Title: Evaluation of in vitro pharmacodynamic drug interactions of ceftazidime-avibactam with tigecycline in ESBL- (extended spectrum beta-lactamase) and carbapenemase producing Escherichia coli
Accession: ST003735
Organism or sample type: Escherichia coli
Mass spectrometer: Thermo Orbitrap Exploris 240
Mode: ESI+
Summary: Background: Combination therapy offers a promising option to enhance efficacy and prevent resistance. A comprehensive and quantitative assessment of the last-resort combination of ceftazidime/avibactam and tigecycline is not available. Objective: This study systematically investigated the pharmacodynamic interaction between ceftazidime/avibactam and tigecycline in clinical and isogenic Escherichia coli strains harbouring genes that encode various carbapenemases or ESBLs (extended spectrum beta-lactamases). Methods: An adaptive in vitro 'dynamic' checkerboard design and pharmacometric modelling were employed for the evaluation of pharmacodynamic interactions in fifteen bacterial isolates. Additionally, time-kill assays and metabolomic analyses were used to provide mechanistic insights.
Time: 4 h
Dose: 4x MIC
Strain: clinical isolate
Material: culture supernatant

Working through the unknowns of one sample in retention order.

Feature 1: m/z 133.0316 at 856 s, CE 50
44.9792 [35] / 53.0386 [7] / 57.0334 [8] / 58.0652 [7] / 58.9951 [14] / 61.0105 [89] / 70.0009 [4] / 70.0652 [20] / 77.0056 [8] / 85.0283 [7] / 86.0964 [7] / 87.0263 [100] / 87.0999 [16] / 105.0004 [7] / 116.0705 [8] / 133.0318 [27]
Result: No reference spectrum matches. No confident formula. Neutral losses: CH2O2 to 87.0263. Fragments with one fitting formula: 85.0283 C4H5O2+, 57.0334 C3H5O+, 53.0386 C4H5+. The spectrum may be mixed.

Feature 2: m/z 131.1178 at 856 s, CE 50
46.0287 [17] <CH4NO+ (C5H11N lost)> / 51.9756 [6] / 58.0288 [12] <C2H4NO+ (C4H11N lost)> / 69.0699 [29] <C5H9+ (CH6N2O lost)> / 70.0650 [5] <C4H8N+ (C2H7NO lost)> / 71.0684 [11] / 72.0808 [12] <C4H10N+ (C2H5NO lost)> / 84.0805 [24] <C5H10N+ (CH5NO lost)> / 85.0472 [6] / 85.0840 [100] / 86.0963 [49] <C5H12N+ (CH3NO lost)> / 103.0544 [13] / 108.0728 [4] / 114.0913 [22] <C6H12NO+ (NH3 lost)> / 131.1179 [10] <C6H15N2O+ (precursor)>
Result: Ion formula C6H15N2O+; adduct and structure open.

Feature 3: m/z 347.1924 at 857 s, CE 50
84.0442 [4] <C4H6NO+> / 84.0807 [100] <C5H10N+> / 129.1022 [22] <C6H13N2O+> / 180.9922 [4]
Result: Ion C14H27N4O6+, likely [M+H]+ of C14H26N4O6; structure open.
Candidates for C14H26N4O6 [M+H]+, with the chance of each: Lys-Glu-Ala, CC(NC(=O)C(CCC(=O)O)NC(=O)C(N)CCCCN)C(=O)O: 0.27; Glu-Lys-Ala, CC(NC(=O)C(CCCCN)NC(=O)C(N)CCC(=O)O)C(=O)O: 0.06; not listed: 0.67

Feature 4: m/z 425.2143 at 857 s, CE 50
60.0444 [44] <C2H6NO+> / 70.0651 [100] <C4H8N+> / 110.0714 [33] <C5H8N3+> / 112.0868 [18] <C5H10N3+> / 115.0870 [14] <C5H11N2O+> / 146.9775 [11] / 156.0769 [15] <C6H10N3O2+> / 262.1516 [51] <C9H20N5O4+> / 321.1212 [11]
Result: Ion C18H29N6O6+, likely [M+H]+ of C18H28N6O6; structure open.
Candidates for C18H28N6O6 [M+H]+, with the chance of each: Ser-Arg-Tyr, NC(N)=NCCCC(NC(=O)C(N)CO)C(=O)NC(Cc1ccc(O)cc1)C(=O)O: 0.27; not listed: 0.73

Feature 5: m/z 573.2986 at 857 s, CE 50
70.0651 [55] <C4H8N+> / 75.0552 [44] <C2H7N2O+> / 84.0444 [37] <C4H6NO+> / 84.0809 [100] <C5H10N+> / 86.0599 [95] <C4H8NO+> / 126.9612 [21] / 129.0662 [22] <C5H9N2O2+> / 129.1021 [40] <C6H13N2O+> / 143.0818 [46] <C6H11N2O2+> / 147.1132 [23] <C6H15N2O2+> / 150.9912 [22] / 171.0763 [43] <C7H11N2O3+> / 289.9182 [23] / 388.2181 [26] <C16H30N5O6+> / 389.2224 [54] / 440.0370 [20]
Result: Ion C23H41N8O9+, likely [M+H]+ of C23H40N8O9; structure open. This scan alone may not settle the call.
Candidates for C23H40N8O9 [M+H]+, with the chance of each: CC(NC(=O)CNC(=O)C1CC(O)CN1C(=O)C(CCC(N)=O)NC(=O)CN)C(=O)NC(CCCCN)C(=O)O (in silico): 0.17; not listed: 0.83

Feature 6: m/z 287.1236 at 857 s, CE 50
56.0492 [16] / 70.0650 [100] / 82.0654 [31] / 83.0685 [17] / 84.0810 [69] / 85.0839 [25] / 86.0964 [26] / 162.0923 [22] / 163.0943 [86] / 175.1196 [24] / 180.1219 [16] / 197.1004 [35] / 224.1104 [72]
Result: Ion formula C12H19N2O6+; adduct and structure open. This scan alone may not settle the call.

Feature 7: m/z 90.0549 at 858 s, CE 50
44.0494 [100] <C2H6N+ (CH2O2 lost)> / 72.0809 [2] / 90.0551 [4] <C3H8NO2+ (precursor)>
Result: Ion C3H8NO2+, likely [M+H]+ of C3H7NO2; structure open. This scan alone may not settle the call.
Candidates for C3H7NO2 [M+H]+, with the chance of each: Alanine, CC(N)C(=O)O: 0.31; not listed: 0.69

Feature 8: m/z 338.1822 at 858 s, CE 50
60.0556 [20] / 70.0650 [100] <C4H8N+> / 71.0683 [34] / 81.0956 [6] / 112.0869 [6] <C5H10N3+> / 133.0414 [6] / 175.1194 [19] <C6H15N4O2+> / 176.1226 [12] / 322.1566 [8]
Result: [M+H]+ of C15H23N5O4; a weak lead is Arginyltyrosine, N=C(N)NCCCC(N)C(=O)NC(Cc1ccc(O)cc1)C(=O)O or something close to it.
Candidates for C15H23N5O4 [M+H]+, with the chance of each: Arginyltyrosine, N=C(N)NCCCC(N)C(=O)NC(Cc1ccc(O)cc1)C(=O)O: 0.32; Kyotorphin, N=C(N)NCCCC(NC(=O)C(N)Cc1ccc(O)cc1)C(=O)O: 0.06; not listed: 0.62
